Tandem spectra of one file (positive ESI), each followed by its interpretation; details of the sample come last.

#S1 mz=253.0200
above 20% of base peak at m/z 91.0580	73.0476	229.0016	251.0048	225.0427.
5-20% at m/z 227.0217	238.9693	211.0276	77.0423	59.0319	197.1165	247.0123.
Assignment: Probably not a sample metabolite as such: iron adduct ion, FeC7H17O4S+. (p = 0.92). Retention time: 1043 s.

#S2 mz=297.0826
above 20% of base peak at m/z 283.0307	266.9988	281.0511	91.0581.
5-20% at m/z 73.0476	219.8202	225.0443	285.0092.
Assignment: Probably not a sample metabolite as such: iron adduct ion, FeC10H25O4S+. (p = 0.68). Retention time: 1045 s.

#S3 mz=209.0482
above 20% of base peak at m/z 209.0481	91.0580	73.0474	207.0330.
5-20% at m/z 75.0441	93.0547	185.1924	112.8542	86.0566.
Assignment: Reads as siloxane background ion. (p = 0.95). Retention time: 1046 s.

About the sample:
Instrument: Q Exactive HF
Study design: Method validation of native metabolomics, where chymotrypsin is infused post-column to detect protein-small molecule binding. Runs include a cyanobacterial crude extract, blanks, QC and standards or purified compounds tested for binding.
This injection: run type: standard; material: rivulariapeptolide 1155; dose: 100 ug/mL
Data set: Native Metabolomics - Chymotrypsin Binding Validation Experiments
Tags: Native Metabolomics, Protease Binder, Protein-Metabolite Interaction
Repository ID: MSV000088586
